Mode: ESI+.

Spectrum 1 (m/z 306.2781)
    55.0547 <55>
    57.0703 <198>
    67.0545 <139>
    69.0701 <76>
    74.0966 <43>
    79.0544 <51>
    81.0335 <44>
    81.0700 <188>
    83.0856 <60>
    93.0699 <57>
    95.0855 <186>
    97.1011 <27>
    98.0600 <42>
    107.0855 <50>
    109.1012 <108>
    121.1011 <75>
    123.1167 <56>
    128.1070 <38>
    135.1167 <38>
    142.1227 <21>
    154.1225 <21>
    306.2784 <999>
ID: A weak lead: FA 16:3 amide of isobutylamine, C20H35NO, [M+H]+. Retention time: 7.7 min.
Peak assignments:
m/z 55.0547 C4H7+
m/z 57.0703 C4H9+
m/z 67.0545 C5H7+
m/z 69.0701 C5H9+
m/z 74.0966 C4H12N+
m/z 79.0544 C6H7+
m/z 81.0335 C5H5O+
m/z 81.0700 C6H9+
m/z 83.0856 C6H11+
m/z 93.0699 C7H9+
m/z 95.0855 C7H11+
m/z 97.1011 C7H13+
m/z 98.0600 C5H8NO+
m/z 107.0855 C8H11+
m/z 109.1012 C8H13+
m/z 121.1011 C9H13+
m/z 123.1167 C9H15+
m/z 128.1070 C7H14NO+
m/z 135.1167 C10H15+
m/z 142.1227 C8H16NO+
m/z 154.1225 C9H16NO+
m/z 306.2784 C20H36NO+ (precursor)

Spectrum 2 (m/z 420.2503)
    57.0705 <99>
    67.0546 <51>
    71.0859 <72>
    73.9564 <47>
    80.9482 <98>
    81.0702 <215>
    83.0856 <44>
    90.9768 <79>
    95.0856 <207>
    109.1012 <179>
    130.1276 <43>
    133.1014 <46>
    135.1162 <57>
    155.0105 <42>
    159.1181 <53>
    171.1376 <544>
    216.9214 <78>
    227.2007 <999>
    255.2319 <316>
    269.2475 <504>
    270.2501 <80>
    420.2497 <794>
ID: By mass alone: 135.1162 C10H15+, 109.1012 C8H13+, 95.0856 C7H11+, 81.0702 C6H9+, 71.0859 C5H11+, 67.0546 C5H7+, 57.0705 C4H9+. Tentative formulas, best first: C20H39NO6P+ (76% of fragment height). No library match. Retention time: 7.8 min.

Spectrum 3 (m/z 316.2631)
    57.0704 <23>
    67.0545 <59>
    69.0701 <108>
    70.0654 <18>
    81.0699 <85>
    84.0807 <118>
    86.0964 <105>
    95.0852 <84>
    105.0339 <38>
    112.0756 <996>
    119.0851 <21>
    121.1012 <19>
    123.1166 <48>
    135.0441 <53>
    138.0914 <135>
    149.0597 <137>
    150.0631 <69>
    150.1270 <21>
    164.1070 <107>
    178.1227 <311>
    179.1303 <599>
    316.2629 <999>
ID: Tentative formulas, best first: C21H34NO+ (87% of fragment height). Assuming C21H34NO+: main product ions: 178.1227 C11H16NO+, 164.1070 C10H14NO+, 138.0914 C8H12NO+, 123.1166 C9H15+, 112.0756 C6H10NO+, 95.0852 C7H11+, 86.0964 C5H12N+, 84.0807 C5H10N+, 81.0699 C6H9+, 69.0701 C5H9+, 67.0545 C5H7+. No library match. Retention time: 7.8 min.

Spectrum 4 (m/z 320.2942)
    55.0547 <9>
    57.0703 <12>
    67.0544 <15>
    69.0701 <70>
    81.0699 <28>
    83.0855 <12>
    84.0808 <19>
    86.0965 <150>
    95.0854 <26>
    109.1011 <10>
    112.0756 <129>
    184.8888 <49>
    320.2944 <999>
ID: A weak lead: FA 16:2 amide of piperidine, C21H37NO, [M+H]+. Retention time: 8.2 min.
Peak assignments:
m/z 55.0547 C4H7+
m/z 57.0703 C4H9+
m/z 67.0544 C5H7+
m/z 69.0701 C5H9+
m/z 81.0699 C6H9+
m/z 83.0855 C6H11+
m/z 84.0808 C5H10N+
m/z 86.0965 C5H12N+
m/z 95.0854 C7H11+
m/z 109.1011 C8H13+
m/z 112.0756 C6H10NO+
m/z 320.2944 C21H38NO+ (precursor)

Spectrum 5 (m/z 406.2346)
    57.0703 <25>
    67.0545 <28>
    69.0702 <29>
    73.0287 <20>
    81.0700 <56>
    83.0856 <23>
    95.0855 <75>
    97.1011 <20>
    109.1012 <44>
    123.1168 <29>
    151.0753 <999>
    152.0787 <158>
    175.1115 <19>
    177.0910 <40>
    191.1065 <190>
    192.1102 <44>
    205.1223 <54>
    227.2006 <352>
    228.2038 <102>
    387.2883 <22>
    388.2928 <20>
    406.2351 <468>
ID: [M+Na]+ of C24H33NO3; a weak lead is guineensine, CC(C)CNC(=O)C=CC=CCCCCCCC=Cc1ccc2c(c1)OCO2 or something close to it. Another ion of the same compound would help confirm this. Retention time: 7.3 min.
Peak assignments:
m/z 81.0700 C6H9+
m/z 95.0855 C7H11+
m/z 109.1012 C8H13+
m/z 151.0753 C9H11O2+
m/z 191.1065 C12H15O2+
m/z 205.1223 C13H17O2+
m/z 227.2006 C14H27O2+
m/z 406.2351 C24H33NNaO3+ (precursor)

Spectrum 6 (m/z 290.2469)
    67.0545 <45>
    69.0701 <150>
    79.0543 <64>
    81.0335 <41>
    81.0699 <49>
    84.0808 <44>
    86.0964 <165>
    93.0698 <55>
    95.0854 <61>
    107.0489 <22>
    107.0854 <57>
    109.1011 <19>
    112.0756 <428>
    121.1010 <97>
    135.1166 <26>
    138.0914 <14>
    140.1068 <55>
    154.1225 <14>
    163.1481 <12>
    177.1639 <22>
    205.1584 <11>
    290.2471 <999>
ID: A weak lead: FA 14:3 amide of piperidine, C19H31NO, [M+H]+. Retention time: 7.4 min.
Peak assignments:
m/z 67.0545 C5H7+
m/z 69.0701 C5H9+
m/z 79.0543 C6H7+
m/z 81.0335 C5H5O+
m/z 81.0699 C6H9+
m/z 84.0808 C5H10N+
m/z 86.0964 C5H12N+
m/z 93.0698 C7H9+
m/z 95.0854 C7H11+
m/z 107.0489 C7H7O+
m/z 107.0854 C8H11+
m/z 109.1011 C8H13+
m/z 112.0756 C6H10NO+
m/z 121.1010 C9H13+
m/z 135.1166 C10H15+
m/z 140.1068 C8H14NO+
m/z 177.1639 C13H21+
m/z 290.2471 C19H32NO+ (precursor)

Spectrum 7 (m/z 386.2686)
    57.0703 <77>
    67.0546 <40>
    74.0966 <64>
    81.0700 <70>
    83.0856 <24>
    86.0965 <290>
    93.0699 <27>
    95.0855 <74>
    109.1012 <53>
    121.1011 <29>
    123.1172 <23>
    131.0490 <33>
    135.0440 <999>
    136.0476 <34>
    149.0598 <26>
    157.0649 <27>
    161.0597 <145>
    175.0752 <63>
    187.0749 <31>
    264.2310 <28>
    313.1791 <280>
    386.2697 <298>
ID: [M+H]+ of C24H35NO3; a weak lead is CC(C)CNC(=O)C=CCCCCCCCCC=Cc1ccc2c(c1)OCO2 or something close to it. Likely class: Benzodioxoles. Retention time: 7.4 min.
Peak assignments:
m/z 57.0703 C4H9+
m/z 74.0966 C4H12N+
m/z 81.0700 C6H9+
m/z 86.0965 C5H12N+
m/z 95.0855 C7H11+
m/z 109.1012 C8H13+
m/z 135.0440 C8H7O2+
m/z 161.0597 C10H9O2+
m/z 175.0752 C11H11O2+
m/z 313.1791 C20H25O3+ (loss of C4H11N)
m/z 386.2697 C24H36NO3+ (precursor)
Possible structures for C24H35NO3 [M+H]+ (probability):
CC(C)CNC(=O)C=CCCCCCCCCC=Cc1ccc2c(c1)OCO2 (0.54)
not listed (0.46)

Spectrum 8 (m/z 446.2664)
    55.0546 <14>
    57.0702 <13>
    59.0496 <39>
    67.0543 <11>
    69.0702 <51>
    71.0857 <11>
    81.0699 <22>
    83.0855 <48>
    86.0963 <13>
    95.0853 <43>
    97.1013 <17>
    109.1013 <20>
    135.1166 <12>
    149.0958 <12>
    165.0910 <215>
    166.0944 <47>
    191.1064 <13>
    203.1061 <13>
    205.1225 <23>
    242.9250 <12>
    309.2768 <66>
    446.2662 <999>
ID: By mass alone: 135.1166 C10H15+, 109.1013 C8H13+, 97.1013 C7H13+, 95.0853 C7H11+, 86.0963 C5H12N+, 83.0855 C6H11+, 81.0699 C6H9+, 71.0857 C5H11+, 69.0702 C5H9+, 59.0496 C3H7O+, 57.0702 C4H9+, 55.0546 C4H7+. Formula: undetermined. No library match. Retention time: 8.1 min.

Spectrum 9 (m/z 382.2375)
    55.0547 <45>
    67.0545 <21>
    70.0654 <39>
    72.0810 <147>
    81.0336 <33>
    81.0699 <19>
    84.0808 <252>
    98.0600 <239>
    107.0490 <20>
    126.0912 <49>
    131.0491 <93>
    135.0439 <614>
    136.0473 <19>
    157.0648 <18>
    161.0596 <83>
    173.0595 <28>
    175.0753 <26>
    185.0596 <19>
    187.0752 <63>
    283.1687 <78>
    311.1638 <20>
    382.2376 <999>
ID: [M+H]+ of C24H31NO3; a weak lead is O=C(C=CC=CCCCCCCC=Cc1ccc2c(c1)OCO2)N1CCCC1 or something close to it. Retention time: 7.2 min.
Peak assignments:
m/z 55.0547 C4H7+
m/z 70.0654 C4H8N+
m/z 72.0810 C4H10N+
m/z 81.0336 C5H5O+
m/z 84.0808 C5H10N+
m/z 98.0600 C5H8NO+
m/z 126.0912 C7H12NO+
m/z 131.0491 C9H7O+
m/z 135.0439 C8H7O2+
m/z 161.0596 C10H9O2+
m/z 173.0595 C11H9O2+
m/z 175.0753 C11H11O2+
m/z 187.0752 C12H11O2+
m/z 283.1687 C19H23O2+ (loss of C5H9NO)
m/z 382.2376 C24H32NO3+ (precursor)
Possible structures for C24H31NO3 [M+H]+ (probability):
O=C(C=CC=CCCCCCCC=Cc1ccc2c(c1)OCO2)N1CCCC1 (0.19)
CC(C)CNC(=O)C=CC=CC=CCCCCC=Cc1ccc2c(c1)OCO2 (in silico) (0.04)
not listed (0.77)

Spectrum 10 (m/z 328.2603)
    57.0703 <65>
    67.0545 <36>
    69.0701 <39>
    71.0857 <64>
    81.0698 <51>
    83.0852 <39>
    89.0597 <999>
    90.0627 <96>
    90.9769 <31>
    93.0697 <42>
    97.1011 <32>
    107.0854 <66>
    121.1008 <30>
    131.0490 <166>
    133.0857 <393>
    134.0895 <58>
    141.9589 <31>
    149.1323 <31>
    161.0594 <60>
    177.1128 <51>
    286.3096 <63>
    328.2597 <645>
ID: By mass alone: 107.0854 C8H11+, 89.0597 C4H9O2+, 81.0698 C6H9+, 71.0857 C5H11+, 57.0703 C4H9+. Formula: undetermined. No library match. Retention time: 8.2 min.

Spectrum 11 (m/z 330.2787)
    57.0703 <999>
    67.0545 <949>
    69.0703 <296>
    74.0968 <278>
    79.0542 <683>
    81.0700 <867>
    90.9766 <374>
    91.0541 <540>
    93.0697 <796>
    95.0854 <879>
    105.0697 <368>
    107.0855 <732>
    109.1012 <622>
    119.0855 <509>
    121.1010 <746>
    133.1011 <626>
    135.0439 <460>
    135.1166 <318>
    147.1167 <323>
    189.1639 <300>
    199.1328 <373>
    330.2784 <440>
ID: Ion formula C22H36NO+; adduct and structure open. Retention time: 7.5 min.
Peak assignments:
m/z 57.0703 C4H9+
m/z 67.0545 C5H7+
m/z 69.0703 C5H9+
m/z 74.0968 C4H12N+
m/z 79.0542 C6H7+
m/z 81.0700 C6H9+
m/z 91.0541 C7H7+
m/z 93.0697 C7H9+
m/z 95.0854 C7H11+
m/z 105.0697 C8H9+
m/z 107.0855 C8H11+
m/z 109.1012 C8H13+
m/z 119.0855 C9H11+
m/z 121.1010 C9H13+
m/z 133.1011 C10H13+
m/z 135.1166 C10H15+
m/z 147.1167 C11H15+
m/z 189.1639 C14H21+
m/z 330.2784 C22H36NO+ (precursor)

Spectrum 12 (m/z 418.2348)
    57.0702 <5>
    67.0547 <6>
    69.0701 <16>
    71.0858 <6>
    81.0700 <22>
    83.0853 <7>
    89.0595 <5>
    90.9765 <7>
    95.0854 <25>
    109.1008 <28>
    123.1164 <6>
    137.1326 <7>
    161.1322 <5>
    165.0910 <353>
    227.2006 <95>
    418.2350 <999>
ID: [M+Na]+ of C25H33NO3; a weak lead is Piperchabamide c, O=C(C=CC=CCCCCCCC=Cc1ccc2c(c1)OCO2)N1CCCCC1 or something close to it. Another ion of the same compound would help confirm this. Retention time: 7.5 min.
Peak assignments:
m/z 69.0701 C5H9+
m/z 81.0700 C6H9+
m/z 95.0854 C7H11+
m/z 109.1008 C8H13+
m/z 165.0910 C10H13O2+
m/z 227.2006 C14H27O2+
m/z 418.2350 C25H33NNaO3+ (precursor)

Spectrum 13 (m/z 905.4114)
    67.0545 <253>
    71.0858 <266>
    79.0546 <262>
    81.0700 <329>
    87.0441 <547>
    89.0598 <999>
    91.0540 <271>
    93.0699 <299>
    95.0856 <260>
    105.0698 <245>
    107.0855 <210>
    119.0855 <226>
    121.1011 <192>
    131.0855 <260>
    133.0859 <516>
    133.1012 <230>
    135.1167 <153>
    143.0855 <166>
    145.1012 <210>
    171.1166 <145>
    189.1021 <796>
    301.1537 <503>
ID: By mass alone: 171.1166 C13H15+, 145.1012 C11H13+, 143.0855 C11H11+, 135.1167 C10H15+, 133.1012 C10H13+, 133.0859 C6H13O3+, 131.0855 C10H11+, 121.1011 C9H13+, 119.0855 C9H11+, 107.0855 C8H11+, 105.0698 C8H9+, 95.0856 C7H11+, 93.0699 C7H9+, 91.0540 C7H7+, 89.0598 C4H9O2+, 87.0441 C4H7O2+, 81.0700 C6H9+, 79.0546 C6H7+, 71.0858 C5H11+, 67.0545 C5H7+. Formula: undetermined. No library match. Retention time: 7.4 min.

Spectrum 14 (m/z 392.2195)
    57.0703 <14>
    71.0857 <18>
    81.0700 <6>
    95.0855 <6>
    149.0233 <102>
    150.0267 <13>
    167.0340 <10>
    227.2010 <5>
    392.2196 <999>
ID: C23H31NNaO3+; most likely C23H31NO3 as [M+Na]+. No structure assigned. Retention time: 7.1 min.
Peak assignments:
m/z 57.0703 C4H9+
m/z 71.0857 C5H11+
m/z 81.0700 C6H9+
m/z 95.0855 C7H11+
m/z 149.0233 C8H5O3+
m/z 227.2010 C14H27O2+
m/z 392.2196 C23H31NNaO3+ (precursor)
Possible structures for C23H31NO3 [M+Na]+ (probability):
O=C(C=CC=CCCCCCCc1ccc2c(c1)OCO2)N1CCCCC1 (0.24)
not listed (0.76)

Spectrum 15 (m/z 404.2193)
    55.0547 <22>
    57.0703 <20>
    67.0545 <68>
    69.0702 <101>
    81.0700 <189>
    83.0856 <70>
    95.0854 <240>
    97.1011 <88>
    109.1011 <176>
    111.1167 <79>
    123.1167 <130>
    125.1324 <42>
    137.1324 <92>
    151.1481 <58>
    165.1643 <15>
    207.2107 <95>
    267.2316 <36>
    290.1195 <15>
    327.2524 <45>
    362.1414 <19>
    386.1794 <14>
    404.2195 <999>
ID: [M+Na]+ of C24H31NO3; a weak lead is O=C(C=CC=CCCCCCCC=Cc1ccc2c(c1)OCO2)N1CCCC1 or something close to it. Another ion of the same compound would help confirm this. Retention time: 7.2 min.
Peak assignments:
m/z 55.0547 C4H7+
m/z 57.0703 C4H9+
m/z 67.0545 C5H7+
m/z 69.0702 C5H9+
m/z 81.0700 C6H9+
m/z 83.0856 C6H11+
m/z 95.0854 C7H11+
m/z 97.1011 C7H13+
m/z 109.1011 C8H13+
m/z 111.1167 C8H15+
m/z 123.1167 C9H15+
m/z 125.1324 C9H17+
m/z 137.1324 C10H17+
m/z 151.1481 C11H19+
m/z 165.1643 C12H21+
m/z 207.2107 C15H27+
m/z 404.2195 C24H31NNaO3+ (precursor)

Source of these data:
Source: Homo sapiens
Instrument: Q Exactive
Study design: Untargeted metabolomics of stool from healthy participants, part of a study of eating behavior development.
Method: C18 RP-UHPLC, Q Exactive, positive mode
Material: stool
Extract: ethanol-water (9:1)
Clinical group: healthy
Data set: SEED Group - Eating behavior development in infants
